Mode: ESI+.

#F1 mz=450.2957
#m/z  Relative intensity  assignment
107.0851  46  C8H11+
110.0707  448  C5H8N3+
112.0860  47  C5H10N3+
118.0860  48  C5H12NO2+
136.0596  150  C4H10NO4+
137.0675  59
156.0766  302  C6H10N3O2+
404.2874  285  C23H38N3O3+ (loss of CH2O2)
405.2932  107
406.3036  65  C23H40N3O3+ (loss of CO2)
429.2995  63
447.2773  66
448.2848  57
450.2943  999  C24H40N3O5+ (precursor)
ID: Ion formula probably C24H40N3O5+. Observed at 4.3 min.

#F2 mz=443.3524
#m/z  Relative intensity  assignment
95.0837  80  C7H11+
119.0836  77  C9H11+
121.1001  101  C9H13+
135.1170  69  C10H15+
147.1165  79  C11H15+
149.1312  90  C11H17+
163.1494  51
175.1473  77  C13H19+
177.1629  999  C13H21+
178.1671  138
189.1635  188  C14H21+
191.1796  58  C14H23+
203.1789  263  C15H23+
204.1814  48
ID: Ion C29H47O3+, likely [M+H]+ of C29H46O3; structure open. Observed at 7.4 min.

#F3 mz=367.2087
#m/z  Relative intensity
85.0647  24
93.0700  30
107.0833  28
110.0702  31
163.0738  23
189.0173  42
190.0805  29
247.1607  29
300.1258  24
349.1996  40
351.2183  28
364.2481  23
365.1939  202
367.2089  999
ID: Ion formula probably C18H32NaO6+. This scan alone may not settle the call. Observed at 3.9 min.

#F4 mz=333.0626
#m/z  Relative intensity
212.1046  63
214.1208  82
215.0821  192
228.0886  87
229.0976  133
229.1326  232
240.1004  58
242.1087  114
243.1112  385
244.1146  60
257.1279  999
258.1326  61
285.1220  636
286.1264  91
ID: Composition C12H14N4NaO4S+; not identified further. Another ion of the same compound would help confirm this. Some main peaks are unassigned, so the spectrum may be mixed. Observed at 3.9 min.

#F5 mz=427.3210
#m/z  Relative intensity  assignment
119.0856  52  C9H11+
135.1159  45  C10H15+
145.1005  52  C11H13+
159.1167  46  C12H15+
161.1310  45  C12H17+
173.1323  69  C13H17+
175.1116  58  C12H15O+
175.1482  59  C13H19+
189.1272  68  C13H17O+
201.1628  53  C15H21+
203.1431  224  C14H19O+
205.1575  58  C14H21O+
217.1584  184  C15H21O+
427.3201  999  C28H43O3+ (precursor)
ID: Ion C28H43O3+, likely [M+H]+ of C28H42O3; structure open. Observed at 6.5 min.

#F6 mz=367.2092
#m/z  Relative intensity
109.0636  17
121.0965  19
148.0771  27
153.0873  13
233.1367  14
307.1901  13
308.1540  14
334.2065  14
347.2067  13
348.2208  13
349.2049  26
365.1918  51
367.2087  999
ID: Ion formula probably C18H32NaO6+. This scan alone may not settle the call. Observed at 4.0 min.

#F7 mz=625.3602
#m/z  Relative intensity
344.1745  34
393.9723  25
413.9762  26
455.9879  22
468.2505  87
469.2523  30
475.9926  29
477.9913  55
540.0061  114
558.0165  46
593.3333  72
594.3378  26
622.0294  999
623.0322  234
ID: Composition C34H49N4O7+; not identified further. This scan alone may not settle the call. Some main peaks are unassigned, so the spectrum may be mixed. Observed at 4.2 min.

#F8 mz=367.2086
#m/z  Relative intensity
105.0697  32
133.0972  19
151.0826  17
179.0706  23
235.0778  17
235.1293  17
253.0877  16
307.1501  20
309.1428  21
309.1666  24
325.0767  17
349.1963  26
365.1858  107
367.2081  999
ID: Ion formula probably C18H32NaO6+. This scan alone may not settle the call. Observed at 4.4 min.

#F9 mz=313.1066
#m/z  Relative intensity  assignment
107.0479  149  C7H7O+
173.0588  197  C11H9O2+
179.0849  132  C14H11+
197.0954  123  C14H13O+
207.0790  285  C15H11O+
210.0670  176
221.0953  504  C16H13O+ (loss of C2H4O4)
225.0908  610  C15H13O2+ (loss of C3H4O3)
249.0901  762  C17H13O2+ (loss of CH2O2 + H2O)
253.0857  140  C16H13O3+ (loss of C2H4O2)
267.1010  999  C17H15O3+ (loss of CH2O2)
268.1042  171
277.0859  248  C18H13O3+ (loss of 2 H2O)
295.0966  242  C18H15O4+ (loss of H2O)
ID: Ion C18H17O5+, likely [M+H]+ of C18H16O5; structure open. Observed at 3.7 min.

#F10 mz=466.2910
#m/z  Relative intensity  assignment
107.0827  53
110.0703  467  C5H8N3+
147.1173  58  C11H15+
156.0760  644  C6H10N3O2+
157.0641  50  C11H9O+
163.0701  56  C5H11N2O4+
206.1231  47
269.1259  50
420.2850  238  C23H38N3O4+ (loss of CH2O2)
421.2847  56
422.2976  51  C23H40N3O4+ (loss of CO2)
464.2381  47
464.2711  69
466.2892  999  C24H40N3O6+ (precursor)
ID: Ion C24H40N3O6+, likely [M+H]+ of C24H39N3O6; structure open. Class: Carboxylic acids and derivatives. This scan alone may not settle the call. Observed at 3.9 min.

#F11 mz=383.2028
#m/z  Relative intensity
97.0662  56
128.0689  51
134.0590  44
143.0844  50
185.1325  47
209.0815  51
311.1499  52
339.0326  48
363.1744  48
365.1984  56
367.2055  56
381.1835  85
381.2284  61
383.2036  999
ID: Ion formula probably C24H31O2S+. This scan alone may not settle the call. Observed at 3.8 min.

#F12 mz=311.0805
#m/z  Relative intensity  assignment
92.0488  170  C6H6N+ (piece *c1ccc(N)cc1)
108.0434  432  C6H6NO+
127.0495  44  C5H7N2O2+
141.0527  37
154.0603  122  C6H8N3O2+ (piece *Nc1cc(OC)nc(OC)n1)
155.0674  66
156.0105  347  C6H6NO2S+ (piece *S(=O)(=O)c1ccc(N)cc1)
156.0758  999  C6H10N3O2+ (piece *Nc1cc(OC)nc(OC)n1)
157.0784  60
173.0572  87
218.0221  90  C6H8N3O4S+ (piece *S(=O)(=O)Nc1cc(OC)nc(OC)n1)
230.0791  46
245.1022  105  C12H13N4O2+ (loss of H2O2S)
311.0800  133  C12H15N4O4S+ (precursor)
ID: [M+H]+ of C12H14N4O4S, probably Sulfadimethoxine, COc1cc(NS(=O)(=O)c2ccc(N)cc2)nc(OC)n1. Class: Benzene and substituted derivatives. Observed at 3.9 min.
Candidates for C12H14N4O4S [M+H]+, with the chance of each: Sulfadimethoxine, COc1cc(NS(=O)(=O)c2ccc(N)cc2)nc(OC)n1 0.79 | sulphamoprine, COc1cc(OC)nc(NS(=O)(=O)c2ccc(N)cc2)n1 0.09 | Sulfadoxine, COc1ncnc(NS(=O)(=O)c2ccc(N)cc2)c1OC 0.05 | something else 0.07

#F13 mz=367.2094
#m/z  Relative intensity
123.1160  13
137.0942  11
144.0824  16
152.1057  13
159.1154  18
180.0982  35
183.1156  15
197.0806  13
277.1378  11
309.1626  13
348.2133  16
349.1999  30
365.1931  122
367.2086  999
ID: Ion formula probably C18H32NaO6+. This scan alone may not settle the call. Observed at 4.3 min.

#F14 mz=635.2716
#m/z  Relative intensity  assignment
140.0704  123  C7H10NO2+
148.0744  93  C9H10NO+
245.1271  153  C14H17N2O2+
257.1283  62
286.1304  42  C19H16N3+
287.1391  999
288.1438  163
303.1318  196  C16H19N2O4+
304.1377  72
305.1491  994
306.1529  126
321.1436  78
367.2074  65
432.1893  42  C25H26N3O4+
ID: Ion C33H39N4O9+, likely [M+H]+ of C33H38N4O9; structure open. Class: Tetrapyrroles and derivatives. Observed at 4.0 min.

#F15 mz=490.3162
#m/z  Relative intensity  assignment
109.0639  29  C7H9O+
125.0936  22  C8H13O+
135.0793  21  C9H11O+
173.1317  33  C13H17+
199.1461  24  C15H19+
219.1393  21
368.2593  40  C24H34NO2+
386.2679  83  C24H36NO3+
387.2765  38
404.2794  95  C24H38NO4+ (loss of C4H6O2)
405.2854  25
487.2967  26
488.3246  26
490.3170  999  C28H44NO6+ (precursor)
ID: Ion formula probably C28H44NO6+. This scan alone may not settle the call. Observed at 4.8 min.

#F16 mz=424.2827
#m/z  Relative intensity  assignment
107.0828  80
135.1160  81  C10H15+
147.1133  47
155.0087  64  C3H8O5P+
161.1314  87  C12H17+
173.1286  77
175.1469  101  C13H19+
177.1602  53
201.1628  48  C15H21+
252.2675  999  C17H34N+
253.2703  165
270.2808  215
350.2440  101  C17H37NO4P+ (loss of C3H6O2)
424.2859  84
ID: Probably LPE O-15:1, C20H42NO6P, as [M+H]+. This scan alone may not settle the call. Observed at 6.3 min.

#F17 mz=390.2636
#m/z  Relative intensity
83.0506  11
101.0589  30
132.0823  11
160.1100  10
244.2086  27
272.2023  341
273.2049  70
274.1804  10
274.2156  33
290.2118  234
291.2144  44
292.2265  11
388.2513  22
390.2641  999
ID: Ion C23H36NO4+, likely [M+H]+ of C23H35NO4; structure open. Observed at 4.5 min.

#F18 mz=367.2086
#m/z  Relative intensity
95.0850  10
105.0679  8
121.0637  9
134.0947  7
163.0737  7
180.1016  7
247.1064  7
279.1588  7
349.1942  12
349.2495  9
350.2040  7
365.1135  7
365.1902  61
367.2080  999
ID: Ion formula probably C18H32NaO6+. This scan alone may not settle the call. Observed at 4.1 min.

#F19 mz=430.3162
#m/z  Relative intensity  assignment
81.0697  127  C6H9+
84.0448  146  C4H6NO+
95.0866  74  C7H11+
102.0561  202  C4H8NO2+
121.1011  135  C9H13+
123.0406  121
130.0487  760  C5H8NO3+
135.1163  196  C10H15+
137.0564  79
147.1137  76
148.0600  999  C5H10NO4+
161.1320  97  C12H17+
163.1483  76  C12H19+
315.1600  78
ID: Tentatively 2-(12-hydroxyoctadecanoylamino)pentanedioic acid, CCCCCCC(O)CCCCCCCCCCC(=O)NC(CCC(=O)O)C(=O)O or a related isomer (C23H43NO6, [M+H]+). This scan alone may not settle the call. Observed at 6.2 min.
Candidates for C23H43NO6 [M+H]+, with the chance of each: 2-(12-hydroxyoctadecanoylamino)pentanedioic acid, CCCCCCC(O)CCCCCCCCCCC(=O)NC(CCC(=O)O)C(=O)O 0.27 | 3-hydroxyoctadecanoyl glutamic acid, CCCCCCCCCCCCCCCC(O)CC(=O)NC(CCC(=O)O)C(=O)O (in silico) 0.05 | something else 0.68

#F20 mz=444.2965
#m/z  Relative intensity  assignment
101.0595  132  C5H9O2+
130.0844  99  C6H12NO2+
136.0611  535  C4H10NO4+
142.0847  344  C7H12NO2+
160.0959  999  C7H14NO3+
177.0548  236  C10H9O3+
230.1734  137  C12H24NO3+
240.1591  107  C13H22NO3+
258.1689  566  C13H24NO4+
284.1867  106  C15H26NO4+
302.1972  123  C15H28NO5+
383.1733  94
389.1496  97
426.2869  181  C23H40NO6+ (loss of H2O)
ID: Composition C23H42NO7+; not identified further. This scan alone may not settle the call. Observed at 4.1 min.

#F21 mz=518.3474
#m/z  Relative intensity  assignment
133.1012  45  C10H13+
179.0672  42  C10H11O3+
197.0806  51  C10H13O4+
291.1549  39  C17H23O4+
293.1775  38
482.3332  77
499.3315  46
500.3365  348  C30H46NO5+ (loss of H2O)
501.3387  200
502.3433  53
515.2560  38
515.2974  59
516.3299  96
518.3483  999  C30H48NO6+ (precursor)
ID: Ion formula probably C30H48NO6+. This scan alone may not settle the call. Observed at 5.2 min.

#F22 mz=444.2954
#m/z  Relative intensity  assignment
83.0489  108  C5H7O+
101.0582  154  C5H9O2+
136.0596  300  C4H10NO4+
142.0836  250  C7H12NO2+
144.1006  91  C7H14NO2+
160.0959  999  C7H14NO3+
161.0997  160
188.1246  104  C9H18NO3+
212.1631  256  C12H22NO2+
230.1745  277  C12H24NO3+
258.1702  412  C13H24NO4+
372.2270  87
426.2846  150  C23H40NO6+ (loss of H2O)
444.2961  164  C23H42NO7+ (precursor)
ID: Composition C23H42NO7+; not identified further. This scan alone may not settle the call. Observed at 4.1 min.

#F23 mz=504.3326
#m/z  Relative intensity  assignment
101.0589  13  C5H9O2+
113.0603  11  C6H9O2+
145.1040  14
147.1160  14  C11H15+
157.1044  14
187.1476  15  C14H19+
275.1201  12
368.2683  15
386.2717  35
387.2743  15
404.2782  62
405.2863  14
502.3175  35
504.3312  999  C27H47NNaO6+ (precursor)
ID: Ion formula probably C27H47NNaO6+. This scan alone may not settle the call. Observed at 4.9 min.

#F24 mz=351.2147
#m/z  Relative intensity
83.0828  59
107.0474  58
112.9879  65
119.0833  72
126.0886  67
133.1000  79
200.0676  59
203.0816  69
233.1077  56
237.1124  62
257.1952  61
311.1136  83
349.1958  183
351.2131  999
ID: Composition C20H31O5+; not identified further. This scan alone may not settle the call. Observed at 4.3 min.

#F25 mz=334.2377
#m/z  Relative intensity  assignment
81.0671  21
118.0624  21
146.0991  29
159.1156  24  C12H15+
162.0917  36  C10H12NO+
176.1065  38  C11H14NO+
190.1216  58  C12H16NO+
191.1282  27
244.2013  21
272.1995  144  C18H26NO+ (loss of C2H6O2)
273.2032  30
290.2106  40  C18H28NO2+ (loss of C2H4O)
332.2195  24
334.2387  999  C20H32NO3+ (precursor)
ID: Ion C20H32NO3+, likely [M+H]+ of C20H31NO3; structure open. Observed at 4.3 min.

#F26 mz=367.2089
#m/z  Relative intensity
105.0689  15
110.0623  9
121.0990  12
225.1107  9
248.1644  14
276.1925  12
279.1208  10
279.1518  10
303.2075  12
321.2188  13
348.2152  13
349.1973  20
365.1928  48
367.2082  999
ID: Ion formula probably C18H32NaO6+. This scan alone may not settle the call. Observed at 4.1 min.

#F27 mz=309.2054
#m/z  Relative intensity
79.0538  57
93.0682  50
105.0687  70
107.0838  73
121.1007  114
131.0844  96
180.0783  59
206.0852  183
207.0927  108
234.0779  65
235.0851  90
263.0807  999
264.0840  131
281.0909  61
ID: Ion formula probably C18H29O4+. This scan alone may not settle the call. Some main peaks are unassigned, so the spectrum may be mixed. Observed at 4.1 min.

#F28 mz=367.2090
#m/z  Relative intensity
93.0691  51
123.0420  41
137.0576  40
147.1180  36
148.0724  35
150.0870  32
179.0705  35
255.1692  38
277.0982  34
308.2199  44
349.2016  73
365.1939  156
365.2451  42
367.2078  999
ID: Ion formula probably C18H32NaO6+. This scan alone may not settle the call. Observed at 3.9 min.

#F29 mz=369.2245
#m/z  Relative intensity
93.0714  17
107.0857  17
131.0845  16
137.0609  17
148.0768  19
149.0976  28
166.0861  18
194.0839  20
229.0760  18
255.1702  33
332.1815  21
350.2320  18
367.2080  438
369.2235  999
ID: Ion formula probably C18H34NaO6+. This scan alone may not settle the call. Observed at 3.9 min.

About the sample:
Sample origin: Ceratotherium simum simum
MS platform: maXis
Preparation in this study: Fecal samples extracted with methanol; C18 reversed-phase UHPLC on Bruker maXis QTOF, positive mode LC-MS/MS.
Extract: methanol
Method: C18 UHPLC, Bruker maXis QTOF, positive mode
Material: feces
Study: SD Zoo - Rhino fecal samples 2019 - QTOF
